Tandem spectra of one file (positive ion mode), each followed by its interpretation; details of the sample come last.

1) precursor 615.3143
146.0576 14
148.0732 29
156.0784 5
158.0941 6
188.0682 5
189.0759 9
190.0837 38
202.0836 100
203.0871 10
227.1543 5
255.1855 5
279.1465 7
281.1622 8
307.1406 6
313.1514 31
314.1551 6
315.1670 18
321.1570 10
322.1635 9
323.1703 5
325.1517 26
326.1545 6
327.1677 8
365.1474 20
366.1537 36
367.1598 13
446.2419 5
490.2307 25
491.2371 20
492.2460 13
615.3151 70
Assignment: [M+Na]+ of C33H44N4O6; best candidate, uncertain: Urobilinogen, CCC1=C(C)C(Cc2[nH]c(Cc3[nH]c(CC4NC(=O)C(C)=C4CC)c(C)c3CCC(=O)O)c(CCC(=O)O)c2C)NC1=O. Retention time: 3.3 min.
Structure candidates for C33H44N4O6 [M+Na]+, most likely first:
- Urobilinogen, CCC1=C(C)C(Cc2[nH]c(Cc3[nH]c(CC4NC(=O)C(C)=C4CC)c(C)c3CCC(=O)O)c(CCC(=O)O)c2C)NC1=O, p=0.64
- CCC1=C(C)C(Cc2[nH]c(Cc3[nH]c(CC4NC(=O)C(CC)=C4C)c(C)c3CCC(=O)O)c(CCC(=O)O)c2C)NC1=O, p=0.04
- other, p=0.32
Fragment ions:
- 146.0576 C7H9NNaO+
- 148.0732 C7H11NNaO+
- 156.0784 C9H11NNa+
- 158.0941 C9H13NNa+
- 188.0682 C9H11NNaO2+
- 189.0759 C8H13O5+
- 190.0837 C9H13NNaO2+
- 202.0836 C10H13NNaO2+
- 227.1543 C15H19N2+
- 255.1855 C17H23N2+
- 491.2371 C26H34N3NaO5+•
- 492.2460 C26H35N3NaO5+ loss of C7H9NO
- 615.3151 precursor

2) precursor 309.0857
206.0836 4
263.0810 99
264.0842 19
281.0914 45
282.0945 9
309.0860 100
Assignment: [M+H]+ of C17H12N2O4, probably Flazin, O=C(O)c1cc2c([nH]c3ccccc32)c(-c2ccc(CO)o2)n1. Retention time: 3.3 min.
Structure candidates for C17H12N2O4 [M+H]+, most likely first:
- Flazin, O=C(O)c1cc2c([nH]c3ccccc32)c(-c2ccc(CO)o2)n1, p=0.75
- other, p=0.25
Fragment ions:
- 263.0810 C16H11N2O2+ loss of CH2O2
- 281.0914 C16H13N2O3+ loss of CO
- 309.0860 precursor

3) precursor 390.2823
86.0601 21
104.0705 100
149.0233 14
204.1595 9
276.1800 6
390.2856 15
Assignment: Small ions: 104.0705 C4H10NO2+, 86.0601 C4H8NO+. No formula scored well. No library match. Retention time: 3.3 min.

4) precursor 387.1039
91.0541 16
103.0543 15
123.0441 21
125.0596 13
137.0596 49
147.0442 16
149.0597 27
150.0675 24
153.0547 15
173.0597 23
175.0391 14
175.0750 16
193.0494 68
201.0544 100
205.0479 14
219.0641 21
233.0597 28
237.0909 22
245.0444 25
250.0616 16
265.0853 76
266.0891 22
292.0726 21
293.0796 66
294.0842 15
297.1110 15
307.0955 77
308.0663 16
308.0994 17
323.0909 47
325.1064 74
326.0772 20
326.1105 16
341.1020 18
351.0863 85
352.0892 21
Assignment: Tentatively DCA-CC, COc1cc(C2Oc3c(OC)cc(C=CC(=O)O)cc3C2C(=O)O)ccc1O or a related isomer (C20H18O8, [M+H]+). Retention time: 3.3 min.
Structure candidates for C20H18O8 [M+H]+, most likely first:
- DCA-CC, COc1cc(C2Oc3c(OC)cc(C=CC(=O)O)cc3C2C(=O)O)ccc1O, p=0.15
- COc1cc(C=C(C(=O)O)C(=Cc2ccc(O)c(OC)c2)C(=O)O)ccc1O, p=0.12
- other, p=0.73
Fragment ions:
- 91.0541 C7H7+
- 103.0543 C8H7+
- 123.0441 C7H7O2+
- 125.0596 C7H9O2+
- 137.0596 C8H9O2+
- 147.0442 C9H7O2+
- 149.0597 C9H9O2+
- 150.0675 C9H10O2+•
- 153.0547 C8H9O3+
- 173.0597 C11H9O2+
- 175.0391 C10H7O3+
- 175.0750 C11H11O2+
- 193.0494 C10H9O4+ loss of C10H10O4
- 201.0544 C12H9O3+ loss of C8H10O5
- 219.0641 C12H11O4+ loss of C8H8O4
- 233.0597 C16H9O2+ loss of C4H10O6
- 237.0909 C16H13O2+ loss of C4H6O6
- 245.0444 C13H9O5+ loss of C7H10O3
- 250.0616 C16H10O3+•
- 265.0853 C17H13O3+ loss of C3H6O5
- 292.0726 C18H12O4+•
- 293.0796 C18H13O4+ loss of C2H6O4
- 297.1110 C18H17O4+ loss of C2H2O4
- 307.0955 C19H15O4+ loss of CH4O4
- 308.0663 C18H12O5+•
- 323.0909 C19H15O5+ loss of CH2O2 + H2O
- 325.1064 C19H17O5+ loss of CH2O3
- 326.0772 C18H14O6+•
- 341.1020 C19H17O6+ loss of CH2O2
- 351.0863 C20H15O6+ loss of 2 H2O

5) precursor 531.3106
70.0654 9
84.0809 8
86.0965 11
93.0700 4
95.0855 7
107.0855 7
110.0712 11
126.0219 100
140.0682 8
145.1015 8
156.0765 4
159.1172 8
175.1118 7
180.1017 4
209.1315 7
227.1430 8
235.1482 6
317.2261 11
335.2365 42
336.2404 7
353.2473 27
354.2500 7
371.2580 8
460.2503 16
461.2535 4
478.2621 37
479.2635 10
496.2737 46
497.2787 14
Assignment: Best ion formula, uncertain: C26H47N2O7S+. Retention time: 3.3 min.
Structure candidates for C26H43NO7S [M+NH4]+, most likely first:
- CC(CCC(=O)NCCS(=O)(=O)O)C1CCC2C3C(=O)C(O)C4CC(O)CCC4(C)C3CCC12C (in silico), p=0.14
- other, p=0.86
Fragment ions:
- 70.0654 C4H8N+
- 84.0809 C5H10N+
- 86.0965 C5H12N+
- 93.0700 C7H9+
- 95.0855 C7H11+
- 107.0855 C8H11+
- 126.0219 C2H8NO3S+
- 145.1015 C11H13+
- 159.1172 C12H15+
- 175.1118 C12H15O+
- 180.1017 C10H14NO2+
- 227.1430 C16H19O+
- 371.2580 C24H35O3+ loss of C2H12N2O4S
- 460.2503 C26H38NO4S+ loss of H9NO3
- 478.2621 C26H40NO5S+ loss of 2 H2O + NH3
- 496.2737 C26H42NO6S+ loss of H2O + NH3

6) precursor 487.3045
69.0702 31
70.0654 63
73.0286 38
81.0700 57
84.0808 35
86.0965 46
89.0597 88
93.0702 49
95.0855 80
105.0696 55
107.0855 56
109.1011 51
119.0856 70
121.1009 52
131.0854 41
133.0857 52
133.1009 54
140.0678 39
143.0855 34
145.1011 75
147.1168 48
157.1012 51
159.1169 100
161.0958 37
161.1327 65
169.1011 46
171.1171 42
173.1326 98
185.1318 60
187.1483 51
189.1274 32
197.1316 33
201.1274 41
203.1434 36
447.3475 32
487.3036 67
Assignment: Small ions: 173.1326 C13H17+, 171.1171 C13H15+, 169.1011 C13H13+, 161.1327 C12H17+, 159.1169 C12H15+, 157.1012 C12H13+, 147.1168 C11H15+, 145.1011 C11H13+, 143.0855 C11H11+, 131.0854 C10H11+, 119.0856 C9H11+, 109.1011 C8H13+, 107.0855 C8H11+, 105.0696 C8H9+, 95.0855 C7H11+, 93.0702 C7H9+, 89.0597 C4H9O2+, 86.0965 C5H12N+, 84.0808 C5H10N+, 81.0700 C6H9+, 73.0286 C3H5O2+, 70.0654 C4H8N+, 69.0702 C5H9+. Often a marker: 89.0597 (polyethylene glycol unit), 86.0965 (leucine or isoleucine immonium), 84.0808 (lysine or pipecolate immonium); isomers are possible. No formula scored well. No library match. Retention time: 3.3 min.

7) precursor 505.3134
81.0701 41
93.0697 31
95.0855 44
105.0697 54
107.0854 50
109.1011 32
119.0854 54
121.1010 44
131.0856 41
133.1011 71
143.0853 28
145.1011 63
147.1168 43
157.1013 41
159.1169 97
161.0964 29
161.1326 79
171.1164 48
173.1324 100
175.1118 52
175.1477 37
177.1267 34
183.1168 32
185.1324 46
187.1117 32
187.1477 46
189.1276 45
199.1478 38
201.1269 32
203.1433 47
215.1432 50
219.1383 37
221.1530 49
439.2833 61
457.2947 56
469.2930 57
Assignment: Mass differences fit 2 H2O to 469.2930. Small ions: 173.1324 C13H17+, 171.1164 C13H15+, 161.1326 C12H17+, 159.1169 C12H15+, 157.1013 C12H13+, 147.1168 C11H15+, 145.1011 C11H13+, 143.0853 C11H11+, 131.0856 C10H11+, 119.0854 C9H11+, 109.1011 C8H13+, 107.0854 C8H11+, 105.0697 C8H9+, 95.0855 C7H11+, 93.0697 C7H9+, 81.0701 C6H9+. No formula scored well. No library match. Retention time: 3.4 min.

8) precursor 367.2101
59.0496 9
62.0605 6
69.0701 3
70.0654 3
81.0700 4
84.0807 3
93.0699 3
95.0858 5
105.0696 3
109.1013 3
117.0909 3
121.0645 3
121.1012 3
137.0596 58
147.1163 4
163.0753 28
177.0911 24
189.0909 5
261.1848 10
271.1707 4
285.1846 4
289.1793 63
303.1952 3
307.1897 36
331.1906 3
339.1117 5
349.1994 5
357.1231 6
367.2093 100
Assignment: C20H31O6+; most likely C20H30O6 as [M+H]+. No structure assigned. A better scan would help confirm this. Retention time: 3.4 min.
Fragment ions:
- 59.0496 C3H7O+
- 69.0701 C5H9+
- 81.0700 C6H9+
- 93.0699 C7H9+
- 95.0858 C7H11+
- 105.0696 C8H9+
- 109.1013 C8H13+
- 117.0909 C6H13O2+
- 121.0645 C8H9O+
- 137.0596 C8H9O2+
- 147.1163 C11H15+
- 163.0753 C10H11O2+
- 177.0911 C11H13O2+ loss of C9H18O4
- 189.0909 C12H13O2+ loss of C8H18O4
- 261.1848 C17H25O2+ loss of C3H6O4
- 271.1707 C18H23O2+ loss of C2H8O4
- 285.1846 C19H25O2+ loss of CH6O4
- 289.1793 C18H25O3+ loss of C2H6O3
- 303.1952 C19H27O3+ loss of CH2O2 + H2O
- 307.1897 C18H27O4+ loss of C2H4O2
- 331.1906 C20H27O4+ loss of 2 H2O
- 349.1994 C20H29O5+ loss of H2O
- 367.2093 precursor

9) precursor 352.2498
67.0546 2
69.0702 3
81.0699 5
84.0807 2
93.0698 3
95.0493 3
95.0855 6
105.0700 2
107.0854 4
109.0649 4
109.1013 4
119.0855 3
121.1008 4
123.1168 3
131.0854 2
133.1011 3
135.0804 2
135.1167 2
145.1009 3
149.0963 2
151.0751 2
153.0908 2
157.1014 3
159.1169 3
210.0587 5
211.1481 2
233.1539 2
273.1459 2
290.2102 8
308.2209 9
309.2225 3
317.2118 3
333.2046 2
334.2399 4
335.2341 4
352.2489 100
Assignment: Best ion formula, uncertain: C20H34NO4+. Retention time: 3.4 min.
Fragment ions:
- 67.0546 C5H7+
- 69.0702 C5H9+
- 81.0699 C6H9+
- 84.0807 C5H10N+
- 93.0698 C7H9+
- 95.0493 C6H7O+
- 95.0855 C7H11+
- 105.0700 C8H9+
- 107.0854 C8H11+
- 109.0649 C7H9O+
- 109.1013 C8H13+
- 119.0855 C9H11+
- 123.1168 C9H15+
- 131.0854 C10H11+
- 135.0804 C9H11O+
- 135.1167 C10H15+
- 145.1009 C11H13+
- 149.0963 C10H13O+
- 151.0751 C9H11O2+
- 153.0908 C9H13O2+ loss of C11H21NO2
- 157.1014 C12H13+ loss of C8H21NO4
- 159.1169 C12H15+ loss of C8H19NO4
- 233.1539 C15H21O2+ loss of C5H13NO2
- 290.2102 C18H28NO2+ loss of C2H6O2
- 308.2209 C18H30NO3+ loss of C2H4O
- 317.2118 C20H29O3+ loss of H2O + NH3
- 352.2489 precursor

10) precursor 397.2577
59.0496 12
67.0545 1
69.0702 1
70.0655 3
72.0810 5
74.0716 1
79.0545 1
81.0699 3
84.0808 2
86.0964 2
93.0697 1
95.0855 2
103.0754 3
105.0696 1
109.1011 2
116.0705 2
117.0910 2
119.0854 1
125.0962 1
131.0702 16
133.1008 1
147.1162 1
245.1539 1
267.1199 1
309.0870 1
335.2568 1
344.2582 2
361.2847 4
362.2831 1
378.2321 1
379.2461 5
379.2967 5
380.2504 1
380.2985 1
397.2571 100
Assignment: Mass differences fit H2O to 379.2461. Small ions: 147.1162 C11H15+, 116.0705 C5H10NO2+, 109.1011 C8H13+, 105.0696 C8H9+, 95.0855 C7H11+, 93.0697 C7H9+, 86.0964 C5H12N+, 84.0808 C5H10N+, 81.0699 C6H9+, 74.0716 C2H8N3+, 72.0810 C4H10N+, 70.0655 C4H8N+, 69.0702 C5H9+, 67.0545 C5H7+, 59.0496 C3H7O+. Often a marker: 70.0655 (proline immonium); isomers are possible. No formula scored well. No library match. Retention time: 3.4 min.

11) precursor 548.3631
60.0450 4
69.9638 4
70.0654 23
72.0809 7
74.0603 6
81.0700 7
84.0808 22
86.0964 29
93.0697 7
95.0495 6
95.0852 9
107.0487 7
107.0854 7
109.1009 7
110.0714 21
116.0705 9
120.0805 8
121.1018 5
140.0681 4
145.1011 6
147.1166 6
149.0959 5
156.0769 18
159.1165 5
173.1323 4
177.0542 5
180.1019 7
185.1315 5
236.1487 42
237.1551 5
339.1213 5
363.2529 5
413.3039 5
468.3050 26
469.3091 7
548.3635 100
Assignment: Small ions: 173.1323 C13H17+, 159.1165 C12H15+, 147.1166 C11H15+, 145.1011 C11H13+, 120.0805 C8H10N+, 116.0705 C5H10NO2+, 109.1009 C8H13+, 107.0854 C8H11+, 95.0852 C7H11+, 95.0495 C6H7O+, 93.0697 C7H9+, 86.0964 C5H12N+, 84.0808 C5H10N+, 81.0700 C6H9+, 74.0603 C3H8NO+, 72.0809 C4H10N+, 70.0654 C4H8N+, 60.0450 C2H6NO+. Often a marker: 120.0805 (phenylalanine immonium), 86.0964 (leucine or isoleucine immonium), 84.0808 (lysine or pipecolate immonium); isomers are possible. No formula scored well. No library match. Retention time: 3.4 min.

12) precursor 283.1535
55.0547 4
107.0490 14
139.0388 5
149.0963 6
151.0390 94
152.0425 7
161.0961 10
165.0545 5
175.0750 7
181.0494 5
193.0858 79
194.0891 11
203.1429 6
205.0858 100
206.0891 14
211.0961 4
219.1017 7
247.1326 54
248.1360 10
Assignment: C15H23O5+; most likely C15H22O5 as [M+H]+. No structure assigned. Retention time: 3.4 min.
Fragment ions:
- 55.0547 C4H7+
- 107.0490 C7H7O+ loss of C8H16O4
- 139.0388 C7H7O3+ loss of C8H16O2
- 149.0963 C10H13O+ loss of C5H10O4
- 151.0390 C8H7O3+ loss of C7H16O2
- 161.0961 C11H13O+ loss of C4H10O4
- 165.0545 C9H9O3+ loss of C6H14O2
- 181.0494 C9H9O4+ loss of C6H14O
- 193.0858 C11H13O3+ loss of C4H10O2
- 203.1429 C14H19O+ loss of CH4O4
- 205.0858 C12H13O3+ loss of C3H10O2
- 211.0961 C11H15O4+ loss of C4H8O
- 219.1017 C13H15O3+ loss of C2H8O2
- 247.1326 C15H19O3+ loss of 2 H2O

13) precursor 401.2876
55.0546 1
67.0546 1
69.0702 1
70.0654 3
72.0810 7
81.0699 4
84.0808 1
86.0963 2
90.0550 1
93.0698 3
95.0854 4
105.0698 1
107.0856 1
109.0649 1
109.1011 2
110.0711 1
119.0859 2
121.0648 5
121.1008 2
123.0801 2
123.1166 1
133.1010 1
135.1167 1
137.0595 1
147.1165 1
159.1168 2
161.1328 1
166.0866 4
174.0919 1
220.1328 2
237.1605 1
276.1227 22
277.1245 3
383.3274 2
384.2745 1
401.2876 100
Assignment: Small ions: 159.1168 C12H15+, 147.1165 C11H15+, 119.0859 C9H11+, 109.1011 C8H13+, 95.0854 C7H11+, 93.0698 C7H9+, 90.0550 C3H8NO2+, 86.0963 C5H12N+, 84.0808 C5H10N+, 81.0699 C6H9+, 72.0810 C4H10N+, 70.0654 C4H8N+, 69.0702 C5H9+, 67.0546 C5H7+. No formula scored well. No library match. Retention time: 3.4 min.

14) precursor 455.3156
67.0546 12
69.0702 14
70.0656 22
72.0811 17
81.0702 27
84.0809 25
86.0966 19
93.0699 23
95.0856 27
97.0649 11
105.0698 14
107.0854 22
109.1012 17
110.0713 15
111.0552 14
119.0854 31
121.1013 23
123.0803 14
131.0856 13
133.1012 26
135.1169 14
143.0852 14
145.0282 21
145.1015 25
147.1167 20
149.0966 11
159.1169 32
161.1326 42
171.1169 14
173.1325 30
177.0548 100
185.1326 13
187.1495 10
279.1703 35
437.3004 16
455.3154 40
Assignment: Small ions: 173.1325 C13H17+, 171.1169 C13H15+, 161.1326 C12H17+, 159.1169 C12H15+, 149.0966 C10H13O+, 147.1167 C11H15+, 145.1015 C11H13+, 143.0852 C11H11+, 135.1169 C10H15+, 131.0856 C10H11+, 119.0854 C9H11+, 111.0552 C5H7N2O+, 109.1012 C8H13+, 107.0854 C8H11+, 105.0698 C8H9+, 97.0649 C6H9O+, 95.0856 C7H11+, 93.0699 C7H9+, 86.0966 C5H12N+, 84.0809 C5H10N+, 81.0702 C6H9+, 72.0811 C4H10N+, 70.0656 C4H8N+, 69.0702 C5H9+, 67.0546 C5H7+. Often a marker: 86.0966 (leucine or isoleucine immonium), 84.0809 (lysine or pipecolate immonium), 70.0656 (proline immonium); isomers are possible. No formula scored well. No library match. Retention time: 3.4 min.

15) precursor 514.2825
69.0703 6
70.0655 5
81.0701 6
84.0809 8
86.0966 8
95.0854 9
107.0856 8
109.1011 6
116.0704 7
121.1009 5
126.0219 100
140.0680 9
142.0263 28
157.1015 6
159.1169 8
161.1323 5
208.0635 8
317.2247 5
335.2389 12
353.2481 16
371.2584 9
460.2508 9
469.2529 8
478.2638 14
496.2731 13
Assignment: C26H44NO7S+; most likely C26H43NO7S as [M+H]+. No structure assigned. Class: Steroids and steroid derivatives. Retention time: 3.4 min.
Structure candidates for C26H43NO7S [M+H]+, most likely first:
- CC(CCC(=O)NCCS(=O)(=O)O)C1CCC2C3C(=O)C(O)C4CC(O)CCC4(C)C3CCC12C (in silico), p=0.06
- 7-oxo-taurodeoxycholate, CC(CCC(=O)NCCS(=O)(=O)O)C1CCC2C3C(=O)CC4CC(O)CCC4(C)C3CC(O)C12C, p=0.06
- other, p=0.88
Fragment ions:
- 69.0703 C5H9+
- 70.0655 C4H8N+
- 81.0701 C6H9+
- 84.0809 C5H10N+
- 86.0966 C5H12N+
- 95.0854 C7H11+
- 107.0856 C8H11+
- 109.1011 C8H13+
- 116.0704 C5H10NO2+
- 126.0219 C2H8NO3S+
- 142.0263 C6H6O4+•
- 157.1015 C12H13+
- 159.1169 C12H15+
- 161.1323 C12H17+
- 208.0635 C7H14NO4S+
- 317.2247 C24H29+ loss of C2H15NO7S
- 353.2481 C24H33O2+ loss of C2H11NO5S
- 371.2584 C24H35O3+ loss of C2H9NO4S
- 460.2508 C26H38NO4S+ loss of 3 H2O
- 478.2638 C26H40NO5S+ loss of 2 H2O
- 496.2731 C26H42NO6S+ loss of H2O

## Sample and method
Source: Mus musculus
Acquired on: Q Exactive
Study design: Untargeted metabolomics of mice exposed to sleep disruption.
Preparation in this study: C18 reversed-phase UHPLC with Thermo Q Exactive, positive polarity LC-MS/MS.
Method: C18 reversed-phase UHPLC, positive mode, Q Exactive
Treatment: sleep disruption (group not specified)
Strain: C57BL/6N
Project: ONR MouseStudy
Keywords: Sleep disruption
MassIVE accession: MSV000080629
